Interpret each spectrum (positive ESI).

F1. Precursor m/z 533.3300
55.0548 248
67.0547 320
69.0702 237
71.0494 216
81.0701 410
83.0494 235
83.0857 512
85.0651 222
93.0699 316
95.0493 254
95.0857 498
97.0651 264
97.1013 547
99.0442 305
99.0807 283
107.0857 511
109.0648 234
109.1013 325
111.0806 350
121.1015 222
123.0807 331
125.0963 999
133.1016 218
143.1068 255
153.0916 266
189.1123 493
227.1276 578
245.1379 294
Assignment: Ion formula probably C27H49O10+. Observed at 203 s.
Peaks: 55.0548 = C4H7+; 67.0547 = C5H7+; 69.0702 = C5H9+; 71.0494 = C4H7O+; 81.0701 = C6H9+; 83.0494 = C5H7O+; 83.0857 = C6H11+; 85.0651 = C5H9O+; 93.0699 = C7H9+; 95.0493 = C6H7O+; 95.0857 = C7H11+; 97.0651 = C6H9O+; 97.1013 = C7H13+; 99.0442 = C5H7O2+; 99.0807 = C6H11O+; 107.0857 = C8H11+; 109.0648 = C7H9O+; 109.1013 = C8H13+; 111.0806 = C7H11O+; 133.1016 = C10H13+; 143.1068 = C8H15O2+; 153.0916 = C9H13O2+; 189.1123 = C9H17O4+; 227.1276 = C12H19O4+; 245.1379 = C12H21O5+

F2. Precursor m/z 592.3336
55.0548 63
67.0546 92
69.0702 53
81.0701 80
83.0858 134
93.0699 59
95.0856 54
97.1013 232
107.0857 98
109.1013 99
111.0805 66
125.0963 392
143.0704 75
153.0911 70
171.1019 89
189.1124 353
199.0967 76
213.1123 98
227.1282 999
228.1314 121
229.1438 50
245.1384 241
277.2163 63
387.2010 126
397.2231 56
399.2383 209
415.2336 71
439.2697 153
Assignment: Ion formula probably C28H50NO12+. Observed at 203 s.
Peaks: 55.0548 = C4H7+; 67.0546 = C5H7+; 69.0702 = C5H9+; 81.0701 = C6H9+; 83.0858 = C6H11+; 93.0699 = C7H9+; 95.0856 = C7H11+; 97.1013 = C7H13+; 107.0857 = C8H11+; 109.1013 = C8H13+; 111.0805 = C7H11O+; 143.0704 = C7H11O3+; 153.0911 = C9H13O2+; 171.1019 = C9H15O3+; 189.1124 = C9H17O4+; 199.0967 = C10H15O4+; 213.1123 = C11H17O4+; 227.1282 = C12H19O4+; 229.1438 = C12H21O4+; 245.1384 = C12H21O5+; 277.2163 = C18H29O2+; 387.2010 = C19H31O8+; 397.2231 = C21H33O7+; 399.2383 = C21H35O7+; 415.2336 = C21H35O8+; 439.2697 = C24H39O7+

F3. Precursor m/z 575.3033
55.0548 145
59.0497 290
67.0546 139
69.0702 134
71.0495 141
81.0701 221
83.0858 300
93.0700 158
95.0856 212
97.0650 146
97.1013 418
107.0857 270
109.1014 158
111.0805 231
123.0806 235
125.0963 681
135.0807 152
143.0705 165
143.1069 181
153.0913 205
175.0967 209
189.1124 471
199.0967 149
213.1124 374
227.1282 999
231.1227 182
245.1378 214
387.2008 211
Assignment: Ion formula probably C28H47O12+. Observed at 203 s.
Peaks: 55.0548 = C4H7+; 59.0497 = C3H7O+; 67.0546 = C5H7+; 69.0702 = C5H9+; 71.0495 = C4H7O+; 81.0701 = C6H9+; 83.0858 = C6H11+; 93.0700 = C7H9+; 95.0856 = C7H11+; 97.0650 = C6H9O+; 97.1013 = C7H13+; 107.0857 = C8H11+; 109.1014 = C8H13+; 111.0805 = C7H11O+; 135.0807 = C9H11O+; 143.0705 = C7H11O3+; 143.1069 = C8H15O2+; 153.0913 = C9H13O2+; 175.0967 = C8H15O4+; 189.1124 = C9H17O4+; 199.0967 = C10H15O4+; 213.1124 = C11H17O4+; 227.1282 = C12H19O4+; 231.1227 = C11H19O5+; 245.1378 = C12H21O5+; 387.2008 = C19H31O8+

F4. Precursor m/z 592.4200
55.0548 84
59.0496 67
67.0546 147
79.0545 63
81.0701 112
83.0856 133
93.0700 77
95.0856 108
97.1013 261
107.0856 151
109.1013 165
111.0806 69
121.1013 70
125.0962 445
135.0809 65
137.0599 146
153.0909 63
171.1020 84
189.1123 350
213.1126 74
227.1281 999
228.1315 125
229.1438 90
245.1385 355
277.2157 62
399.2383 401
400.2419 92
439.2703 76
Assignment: Ranked ion formulas (unconfirmed): C34H58NO7+ (92% of fragment height). Under C34H58NO7+: assigned ions: 439.2703 C24H39O7+, 399.2383 C21H35O7+, 277.2157 C18H29O2+, 245.1385 C12H21O5+, 229.1438 C12H21O4+, 227.1281 C12H19O4+, 213.1126 C11H17O4+, 189.1123 C9H17O4+, 171.1020 C9H15O3+, 153.0909 C9H13O2+, 137.0599 C8H9O2+, 135.0809 C9H11O+, 111.0806 C7H11O+, 109.1013 C8H13+, 107.0856 C8H11+, 97.1013 C7H13+, 95.0856 C7H11+, 93.0700 C7H9+, 83.0856 C6H11+, 81.0701 C6H9+, 79.0545 C6H7+, 67.0546 C5H7+, 59.0496 C3H7O+, 55.0548 C4H7+. Observed at 204 s.

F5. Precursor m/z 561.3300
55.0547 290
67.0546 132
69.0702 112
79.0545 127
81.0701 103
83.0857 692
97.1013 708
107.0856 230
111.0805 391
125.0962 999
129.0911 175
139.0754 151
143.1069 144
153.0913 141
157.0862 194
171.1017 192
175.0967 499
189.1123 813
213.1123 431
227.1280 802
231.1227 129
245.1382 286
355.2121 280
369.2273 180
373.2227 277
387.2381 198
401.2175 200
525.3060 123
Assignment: Ion formula probably C28H49O11+. Observed at 205 s.
Peaks: 55.0547 = C4H7+; 67.0546 = C5H7+; 69.0702 = C5H9+; 79.0545 = C6H7+; 81.0701 = C6H9+; 83.0857 = C6H11+; 97.1013 = C7H13+; 107.0856 = C8H11+; 111.0805 = C7H11O+; 129.0911 = C7H13O2+; 139.0754 = C8H11O2+; 143.1069 = C8H15O2+; 153.0913 = C9H13O2+; 157.0862 = C8H13O3+; 171.1017 = C9H15O3+; 175.0967 = C8H15O4+; 189.1123 = C9H17O4+; 213.1123 = C11H17O4+; 227.1280 = C12H19O4+; 231.1227 = C11H19O5+; 245.1382 = C12H21O5+; 355.2121 = C19H31O6+; 369.2273 = C20H33O6+; 373.2227 = C19H33O7+; 387.2381 = C20H35O7+; 401.2175 = C20H33O8+; 525.3060 = C28H45O9+

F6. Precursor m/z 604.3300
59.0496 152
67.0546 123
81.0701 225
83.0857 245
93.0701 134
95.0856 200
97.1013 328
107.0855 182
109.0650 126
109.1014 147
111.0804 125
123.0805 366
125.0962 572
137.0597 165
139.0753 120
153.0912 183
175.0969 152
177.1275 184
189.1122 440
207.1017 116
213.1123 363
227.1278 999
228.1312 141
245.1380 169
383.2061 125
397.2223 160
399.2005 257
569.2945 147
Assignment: Likely formula C29H46O12 ([M+NH4]+, ion C29H50NO12+). This scan alone may not settle the call. Observed at 205 s.
Peaks: 59.0496 = C3H7O+; 67.0546 = C5H7+; 81.0701 = C6H9+; 83.0857 = C6H11+; 93.0701 = C7H9+; 95.0856 = C7H11+; 97.1013 = C7H13+; 107.0855 = C8H11+; 109.0650 = C7H9O+; 109.1014 = C8H13+; 111.0804 = C7H11O+; 137.0597 = C8H9O2+; 139.0753 = C8H11O2+; 153.0912 = C9H13O2+; 175.0969 = C8H15O4+; 177.1275 = C12H17O+; 189.1122 = C9H17O4+; 207.1017 = C12H15O3+; 213.1123 = C11H17O4+; 227.1278 = C12H19O4+; 245.1380 = C12H21O5+; 383.2061 = C20H31O7+; 397.2223 = C21H33O7+; 399.2005 = C20H31O8+; 569.2945 = C29H45O11+

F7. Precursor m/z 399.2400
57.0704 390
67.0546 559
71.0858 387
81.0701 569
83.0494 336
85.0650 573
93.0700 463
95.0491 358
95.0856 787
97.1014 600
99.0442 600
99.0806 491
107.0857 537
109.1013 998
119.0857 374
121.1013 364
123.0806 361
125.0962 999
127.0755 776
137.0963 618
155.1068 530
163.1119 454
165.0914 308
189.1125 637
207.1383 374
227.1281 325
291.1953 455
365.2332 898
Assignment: Ion formula probably C21H35O7+. Observed at 205 s.
Peaks: 57.0704 = C4H9+; 67.0546 = C5H7+; 71.0858 = C5H11+; 81.0701 = C6H9+; 83.0494 = C5H7O+; 85.0650 = C5H9O+; 93.0700 = C7H9+; 95.0491 = C6H7O+; 95.0856 = C7H11+; 97.1014 = C7H13+; 99.0442 = C5H7O2+; 99.0806 = C6H11O+; 107.0857 = C8H11+; 109.1013 = C8H13+; 119.0857 = C9H11+; 127.0755 = C7H11O2+; 137.0963 = C9H13O+; 155.1068 = C9H15O2+; 163.1119 = C11H15O+; 165.0914 = C10H13O2+; 189.1125 = C9H17O4+; 207.1383 = C13H19O2+; 227.1281 = C12H19O4+; 291.1953 = C18H27O3+

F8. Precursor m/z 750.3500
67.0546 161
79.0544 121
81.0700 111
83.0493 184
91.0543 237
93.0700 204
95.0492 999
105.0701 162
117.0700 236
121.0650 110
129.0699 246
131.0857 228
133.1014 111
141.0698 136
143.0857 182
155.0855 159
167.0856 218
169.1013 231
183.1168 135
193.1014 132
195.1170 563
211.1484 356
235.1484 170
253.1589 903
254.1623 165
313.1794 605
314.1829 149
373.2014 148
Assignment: Likely formula C34H52O17 ([M+NH4]+, ion C34H56NO17+). Observed at 206 s.
Peaks: 67.0546 = C5H7+; 79.0544 = C6H7+; 81.0700 = C6H9+; 83.0493 = C5H7O+; 91.0543 = C7H7+; 93.0700 = C7H9+; 95.0492 = C6H7O+; 105.0701 = C8H9+; 117.0700 = C9H9+; 121.0650 = C8H9O+; 129.0699 = C10H9+; 131.0857 = C10H11+; 133.1014 = C10H13+; 141.0698 = C11H9+; 143.0857 = C11H11+; 155.0855 = C12H11+; 167.0856 = C13H11+; 169.1013 = C13H13+; 183.1168 = C14H15+; 193.1014 = C15H13+; 195.1170 = C15H15+; 211.1484 = C16H19+; 235.1484 = C18H19+; 253.1589 = C18H21O+; 313.1794 = C20H25O3+; 373.2014 = C22H29O5+

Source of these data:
Organism or sample type: Homo sapiens
Mass spectrometer: Q Exactive
Extract: ethanol-water (9:1)
Time: day 14
Material: arm skin swab
Method: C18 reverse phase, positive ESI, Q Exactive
